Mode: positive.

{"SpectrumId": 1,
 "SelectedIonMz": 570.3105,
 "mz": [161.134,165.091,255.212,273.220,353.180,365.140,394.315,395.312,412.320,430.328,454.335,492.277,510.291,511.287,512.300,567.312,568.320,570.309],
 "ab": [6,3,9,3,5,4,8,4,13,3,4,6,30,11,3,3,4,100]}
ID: Neutral losses: C2H4O2 to 510.291. Ion C29H48NO8S+, likely [M+H]+ of C29H47NO8S; structure open. Retention time: 3.6 min.

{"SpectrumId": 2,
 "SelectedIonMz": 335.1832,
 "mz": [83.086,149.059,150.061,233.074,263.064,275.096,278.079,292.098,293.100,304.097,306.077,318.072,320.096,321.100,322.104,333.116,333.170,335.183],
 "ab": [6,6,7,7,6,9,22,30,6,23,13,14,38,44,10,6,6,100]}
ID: Low-mass fragments fit 83.086 C6H11+. Formula: undetermined. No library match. Retention time: 3.6 min.

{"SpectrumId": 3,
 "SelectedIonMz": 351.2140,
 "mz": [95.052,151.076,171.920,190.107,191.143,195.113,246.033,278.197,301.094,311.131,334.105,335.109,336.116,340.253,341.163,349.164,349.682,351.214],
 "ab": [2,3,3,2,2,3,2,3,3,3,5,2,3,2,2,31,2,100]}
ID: Ion formula probably C18H32NaO5+. A better scan would help confirm this. Retention time: 3.6 min.

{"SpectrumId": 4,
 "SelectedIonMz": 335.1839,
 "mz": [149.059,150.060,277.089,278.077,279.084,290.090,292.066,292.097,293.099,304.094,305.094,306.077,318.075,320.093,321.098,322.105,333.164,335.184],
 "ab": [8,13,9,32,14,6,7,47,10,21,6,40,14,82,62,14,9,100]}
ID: Formula: undetermined. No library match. Retention time: 3.6 min.

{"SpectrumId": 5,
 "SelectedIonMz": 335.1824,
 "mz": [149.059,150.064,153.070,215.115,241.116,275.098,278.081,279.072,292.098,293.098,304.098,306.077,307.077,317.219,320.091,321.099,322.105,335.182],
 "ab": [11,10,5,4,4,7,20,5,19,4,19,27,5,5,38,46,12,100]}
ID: Ion formula probably C17H28NaO5+. Another ion of the same compound would help confirm this. Some main peaks are unassigned, so the spectrum may be mixed. Retention time: 3.7 min.

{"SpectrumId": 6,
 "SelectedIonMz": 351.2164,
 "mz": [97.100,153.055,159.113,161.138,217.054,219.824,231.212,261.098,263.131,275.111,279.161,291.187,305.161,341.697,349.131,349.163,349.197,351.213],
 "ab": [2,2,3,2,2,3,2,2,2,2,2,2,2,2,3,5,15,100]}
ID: Ion formula probably C18H32NaO5+. A better scan would help confirm this. Retention time: 3.6 min.

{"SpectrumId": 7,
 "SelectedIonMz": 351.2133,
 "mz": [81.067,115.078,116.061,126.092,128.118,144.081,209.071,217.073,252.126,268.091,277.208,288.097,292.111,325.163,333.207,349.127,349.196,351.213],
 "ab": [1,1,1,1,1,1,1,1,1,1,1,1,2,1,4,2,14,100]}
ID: Ion formula probably C18H32NaO5+. A better scan would help confirm this. Retention time: 3.7 min.

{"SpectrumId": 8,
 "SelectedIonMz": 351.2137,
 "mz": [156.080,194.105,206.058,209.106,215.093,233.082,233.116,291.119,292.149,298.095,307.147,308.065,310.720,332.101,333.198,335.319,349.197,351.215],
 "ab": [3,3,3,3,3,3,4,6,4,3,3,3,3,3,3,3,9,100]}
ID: Ion formula probably C18H32NaO5+. A better scan would help confirm this. Retention time: 3.7 min.

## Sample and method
Sample origin: Homo sapiens
Acquired on: maXis
Material: feces
Data set: Danone fermentation study
